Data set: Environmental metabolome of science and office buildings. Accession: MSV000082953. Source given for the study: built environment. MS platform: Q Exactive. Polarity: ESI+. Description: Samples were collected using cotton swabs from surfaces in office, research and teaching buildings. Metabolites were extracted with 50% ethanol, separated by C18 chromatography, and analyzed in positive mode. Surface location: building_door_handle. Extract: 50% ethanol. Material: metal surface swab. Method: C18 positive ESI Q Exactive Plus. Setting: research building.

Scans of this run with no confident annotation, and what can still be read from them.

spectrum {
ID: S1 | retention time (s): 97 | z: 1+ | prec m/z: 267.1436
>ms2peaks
73.028	90 = C3H5O2+ loss of C8H18O5
89.060	100 = C4H9O2+ loss of C7H14O5
99.044	7 = C5H7O2+ loss of C6H16O5
133.086	45
207.100	8
209.117	8
216.891	6
239.149	16 = C10H23O6+ loss of CO
244.885	9
249.147	7
}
Ion C11H23O7+, likely [M+H]+ of C11H22O7; structure open. (p = 0.89).
Ranked candidates for C11H22O7 [M+H]+: 0.18 O=COCCOCCOCCOCCOCCO (in silico) | 0.82 not listed

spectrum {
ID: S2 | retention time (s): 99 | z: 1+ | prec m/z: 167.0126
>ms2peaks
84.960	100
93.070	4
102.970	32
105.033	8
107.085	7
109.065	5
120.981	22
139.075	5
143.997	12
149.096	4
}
Reads as inorganic or metal-containing ion. This scan alone may not settle the call. (p = 0.78)

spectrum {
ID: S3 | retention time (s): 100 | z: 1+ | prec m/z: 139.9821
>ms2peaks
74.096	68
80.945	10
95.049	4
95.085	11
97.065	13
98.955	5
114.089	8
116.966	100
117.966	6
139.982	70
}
Reads as inorganic or metal-containing ion. This scan alone may not settle the call. (p = 0.78)

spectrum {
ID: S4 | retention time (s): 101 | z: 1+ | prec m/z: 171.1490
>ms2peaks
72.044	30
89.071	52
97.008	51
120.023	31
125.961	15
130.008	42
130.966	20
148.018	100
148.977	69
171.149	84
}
Ion formula probably C9H19N2O+. This scan alone may not settle the call. Some main peaks are unassigned, so the spectrum may be mixed.

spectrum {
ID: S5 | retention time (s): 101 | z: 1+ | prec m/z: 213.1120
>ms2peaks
88.076	20
107.049	24 = C7H7O+ loss of C4H10O3
131.930	24
135.080	27 = C9H11O+ loss of C2H6O3
149.940	100
153.091	27 = C9H13O2+ loss of C2H4O2
155.070	30 = C8H11O3+ loss of C3H6O
163.039	22
167.070	49 = C9H11O3+ loss of C2H6O
195.101	31 = C11H15O3+ loss of H2O
}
Ion C11H17O4+, likely [M+H]+ of C11H16O4; structure open. (p = 0.97)

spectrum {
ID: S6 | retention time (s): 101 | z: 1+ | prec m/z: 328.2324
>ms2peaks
89.060	100 = C4H9O2+
90.063	3
133.086	59
177.112	17
195.122	3
239.149	3
283.175	63 = C12H27O7+ loss of C2H7N
284.178	5
328.233	5 = C14H34NO7+ precursor
}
[M+NH4]+ of C14H30O7; best candidate, uncertain: CCOCCOCCOCCOCCOCCOCCO. Likely class: Organooxygen compounds. (p = 0.63).
Ranked candidates for C14H30O7 [M+NH4]+: 0.63 CCOCCOCCOCCOCCOCCOCCO | 0.37 not listed

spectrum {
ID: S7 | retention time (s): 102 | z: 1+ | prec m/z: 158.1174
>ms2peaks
95.085	76 = C7H11+ loss of CH5NO2
97.007	23
97.065	34 = C6H9O+ loss of C2H7NO
97.101	27 = C7H13+ loss of CH3NO2
106.992	29
113.059	15 = C6H9O2+ loss of C2H7N
125.002	100
140.107	60 = C8H14NO+ loss of H2O
141.091	18 = C8H13O2+ loss of NH3
158.117	25 = C8H16NO2+ precursor
}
Ion formula C8H16NO2+; adduct and structure open. (p = 0.99)

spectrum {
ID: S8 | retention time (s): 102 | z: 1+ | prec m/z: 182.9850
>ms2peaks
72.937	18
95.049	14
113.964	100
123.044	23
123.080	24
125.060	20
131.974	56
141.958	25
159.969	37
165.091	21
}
Probably not a sample metabolite as such: iron adduct ion, FeC5H7N2O2+. This scan alone may not settle the call. (p = 0.92)

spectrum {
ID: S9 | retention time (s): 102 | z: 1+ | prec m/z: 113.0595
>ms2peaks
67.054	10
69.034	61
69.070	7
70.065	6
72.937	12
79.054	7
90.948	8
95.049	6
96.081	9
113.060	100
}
Losses from the precursor: CO2 to 69.070, CH2O2 to 67.054. Fragments with one fitting formula: 95.049 C6H7O+, 79.054 C6H7+, 69.070 C5H9+, 69.034 C4H5O+, 67.054 C5H7+. Formula: undetermined. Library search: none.

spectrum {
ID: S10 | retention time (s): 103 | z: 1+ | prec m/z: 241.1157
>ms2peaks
83.022	6
89.060	9 = C4H9O2+ loss of C5H9N2NaO2
99.044	9 = C5H7O2+ loss of C4H11N2NaO2
159.969	4
177.979	7
181.051	6
181.083	100 = C8H14NaO3+ loss of CH4N2O
182.087	4
195.123	8
223.132	4
}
Ion formula probably C9H18N2NaO4+. This spectrum alone may not be enough to confirm it. (p = 0.53)

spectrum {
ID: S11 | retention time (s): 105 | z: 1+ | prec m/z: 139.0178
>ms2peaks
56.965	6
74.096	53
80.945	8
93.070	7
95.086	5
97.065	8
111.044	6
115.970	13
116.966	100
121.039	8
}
Formula: undetermined. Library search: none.

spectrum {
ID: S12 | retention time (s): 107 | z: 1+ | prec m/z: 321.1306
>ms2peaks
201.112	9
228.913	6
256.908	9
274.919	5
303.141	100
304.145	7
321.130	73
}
Ion formula C12H26KO7+; adduct and structure open. Another ion of the same compound would help confirm this. Some main peaks are unassigned, so the spectrum may be mixed.

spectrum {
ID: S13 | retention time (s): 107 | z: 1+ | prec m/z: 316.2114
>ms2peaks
62.060	6 = C2H8NO+
81.070	5 = C6H9+
87.044	9 = C4H7O2+
102.091	100 = C5H12NO+
115.039	4 = C5H7O3+
123.117	24 = C9H15+ loss of C7H15NO5
149.060	14 = C9H9O2+ loss of C7H21NO3
150.063	12
172.060	8 = C7H10NO4+ loss of C9H20O
316.211	60 = C16H30NO5+ precursor
}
Ion C16H30NO5+, likely [M+H]+ of C16H29NO5; structure open. (p = 0.87).
Ranked candidates for C16H29NO5 [M+H]+: 0.11 COC(=O)CCC(=O)OCCN1C(C)(C)CC(O)CC1(C)C | 0.03 CC1(C)CC(OC(=O)CCCC(=O)O)CC(C)(C)N1CCO (in silico) | 0.03 COC(=O)CCC(=O)OC1CC(C)(C)N(CCO)C(C)(C)C1 (in silico) | 0.83 not listed

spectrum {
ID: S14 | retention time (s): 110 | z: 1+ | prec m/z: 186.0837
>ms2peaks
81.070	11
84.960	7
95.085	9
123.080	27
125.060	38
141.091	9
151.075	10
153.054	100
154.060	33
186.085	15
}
Ion C9H13O4+, likely [M+H]+ of C9H12O4; structure open. The selected precursor is its M+1 isotope peak. (p = 0.89)

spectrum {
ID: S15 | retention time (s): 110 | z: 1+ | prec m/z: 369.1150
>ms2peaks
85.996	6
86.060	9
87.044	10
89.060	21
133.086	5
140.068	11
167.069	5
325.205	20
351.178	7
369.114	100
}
Ion formula probably C15H22NaO9+. This scan alone may not settle the call.

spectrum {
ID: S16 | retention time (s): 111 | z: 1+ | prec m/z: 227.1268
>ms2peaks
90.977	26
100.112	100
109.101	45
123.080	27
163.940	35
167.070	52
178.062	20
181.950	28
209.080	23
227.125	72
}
Fragments with one fitting formula: 123.080 C8H11O+, 109.101 C8H13+. Formula: undetermined. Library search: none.

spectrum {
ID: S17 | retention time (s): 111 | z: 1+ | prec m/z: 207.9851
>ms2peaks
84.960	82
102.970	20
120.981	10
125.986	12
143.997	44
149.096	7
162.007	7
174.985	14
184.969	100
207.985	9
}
Probably not a sample metabolite as such: calcium adduct ion, CaC6H6N3OS+. (p = 0.61)

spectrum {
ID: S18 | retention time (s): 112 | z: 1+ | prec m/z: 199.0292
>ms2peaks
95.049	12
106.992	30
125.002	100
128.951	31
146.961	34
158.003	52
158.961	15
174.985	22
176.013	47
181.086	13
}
Formula: undetermined. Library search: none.

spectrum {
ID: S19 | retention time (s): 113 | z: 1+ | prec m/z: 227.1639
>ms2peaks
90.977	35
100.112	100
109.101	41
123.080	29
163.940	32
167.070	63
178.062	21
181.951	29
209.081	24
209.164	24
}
Ion C13H23O3+, likely [M+H]+ of C13H22O3; structure open.

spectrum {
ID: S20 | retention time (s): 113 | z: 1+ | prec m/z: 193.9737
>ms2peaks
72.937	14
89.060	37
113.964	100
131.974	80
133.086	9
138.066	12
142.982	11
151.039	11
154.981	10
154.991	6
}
Formula: undetermined. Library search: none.

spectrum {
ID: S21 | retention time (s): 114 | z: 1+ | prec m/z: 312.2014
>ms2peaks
73.028	35 = C3H5O2+
89.060	55 = C4H9O2+
91.054	36 = C7H7+
133.086	47
239.149	100 = C10H23O6+ loss of C3H7NO
248.900	23
266.910	22
267.144	32 = C11H23O7+ loss of C2H7N
290.043	20
312.201	59 = C13H30NO7+ precursor
}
Ion C13H30NO7+, likely [M+NH4]+ of C13H26O7; structure open. (p = 0.77)

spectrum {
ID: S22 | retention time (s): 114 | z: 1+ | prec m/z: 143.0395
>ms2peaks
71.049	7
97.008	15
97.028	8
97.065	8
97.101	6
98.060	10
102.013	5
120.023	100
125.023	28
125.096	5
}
Fragments with one fitting formula: 98.060 C5H8NO+, 97.065 C6H9O+, 71.049 C4H7O+. Formula: undetermined. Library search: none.

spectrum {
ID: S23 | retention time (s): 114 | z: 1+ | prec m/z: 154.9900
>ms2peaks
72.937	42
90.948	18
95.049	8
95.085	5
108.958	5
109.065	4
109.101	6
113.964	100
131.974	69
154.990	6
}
Reads as inorganic or metal-containing ion. (p = 0.80)

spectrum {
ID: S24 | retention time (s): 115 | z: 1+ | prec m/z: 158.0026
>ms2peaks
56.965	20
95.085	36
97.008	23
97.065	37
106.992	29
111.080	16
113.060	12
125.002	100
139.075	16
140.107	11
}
Formula: undetermined. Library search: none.

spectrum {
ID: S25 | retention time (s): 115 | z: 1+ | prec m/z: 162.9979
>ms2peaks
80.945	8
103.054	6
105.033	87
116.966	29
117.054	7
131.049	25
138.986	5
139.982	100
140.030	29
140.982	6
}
Reads as inorganic or metal-containing ion. This scan alone may not settle the call. (p = 0.78)

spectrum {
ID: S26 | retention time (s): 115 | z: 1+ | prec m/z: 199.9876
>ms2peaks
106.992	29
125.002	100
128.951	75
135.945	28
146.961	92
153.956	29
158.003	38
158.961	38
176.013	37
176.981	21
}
Probably not a sample metabolite as such: iron adduct ion, FeC5H8N2O3+. (p = 0.95)

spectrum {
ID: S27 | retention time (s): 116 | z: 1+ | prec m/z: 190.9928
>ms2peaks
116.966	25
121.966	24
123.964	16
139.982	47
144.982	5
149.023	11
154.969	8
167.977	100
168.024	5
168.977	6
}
Reads as inorganic or metal-containing ion. (p = 0.80)

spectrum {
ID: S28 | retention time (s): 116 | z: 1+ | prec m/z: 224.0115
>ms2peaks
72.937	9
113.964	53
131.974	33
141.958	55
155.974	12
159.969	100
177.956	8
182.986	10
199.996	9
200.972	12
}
Reads as inorganic or metal-containing ion. (p = 0.80)

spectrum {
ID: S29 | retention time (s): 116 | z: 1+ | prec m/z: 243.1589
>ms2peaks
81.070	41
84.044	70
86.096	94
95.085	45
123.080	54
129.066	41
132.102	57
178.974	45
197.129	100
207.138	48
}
Losses from the precursor: 2 H2O to 207.138. Fragments with one fitting formula: 123.080 C8H11O+, 95.085 C7H11+, 86.096 C5H12N+, 81.070 C6H9+. Commonly read as 86.096 (leucine or isoleucine immonium), though other structures fit. Formula: undetermined. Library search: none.

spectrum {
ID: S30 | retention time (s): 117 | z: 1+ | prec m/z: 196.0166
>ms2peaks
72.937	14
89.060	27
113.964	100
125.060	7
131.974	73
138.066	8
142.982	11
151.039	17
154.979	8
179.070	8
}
Probably not a sample metabolite as such: iron adduct ion, FeC6H10N3O+. (p = 0.52)

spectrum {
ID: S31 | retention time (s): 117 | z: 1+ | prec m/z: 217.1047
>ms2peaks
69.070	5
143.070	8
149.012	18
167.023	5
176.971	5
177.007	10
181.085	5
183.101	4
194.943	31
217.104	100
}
Ion formula probably C9H14N4NaO+. This scan alone may not settle the call.

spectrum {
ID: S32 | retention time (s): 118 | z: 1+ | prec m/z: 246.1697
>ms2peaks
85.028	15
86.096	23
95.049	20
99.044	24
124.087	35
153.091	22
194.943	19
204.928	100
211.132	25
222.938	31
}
Ion formula C12H24NO4+; adduct and structure open.

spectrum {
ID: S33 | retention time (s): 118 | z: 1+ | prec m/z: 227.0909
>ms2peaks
90.977	32
100.112	100
109.101	45 = C8H13+ loss of C3H2O5
123.080	26 = C8H11O+ loss of C3H4O4
163.940	26
167.070	66 = C9H11O3+ loss of C2H4O2
178.062	26 = C10H10O3+•
181.951	25
209.080	32 = C11H13O4+ loss of H2O
227.090	31 = C11H15O5+ precursor
}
Ion C11H15O5+, likely [M+H]+ of C11H14O5; structure open. (p = 0.76)

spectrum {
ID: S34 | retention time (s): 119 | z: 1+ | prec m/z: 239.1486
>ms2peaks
59.049	4
89.060	100 = C4H9O2+ loss of C6H14O4
105.033	9 = C7H5O+ loss of C3H18O5
107.070	4 = C4H11O3+ loss of C6H12O3
133.086	40
163.075	6
177.112	5
195.122	7 = C8H19O5+ loss of C2H4O
221.116	5
239.149	7 = C10H23O6+ precursor
}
Likely pentaethylene glycol, OCCOCCOCCOCCOCCO or a close isomer (C10H22O6, [M+H]+). Likely class: Organooxygen compounds. (p = 0.71).
Ranked candidates for C10H22O6 [M+H]+: 0.39 pentaethylene glycol, OCCOCCOCCOCCOCCO | 0.61 not listed
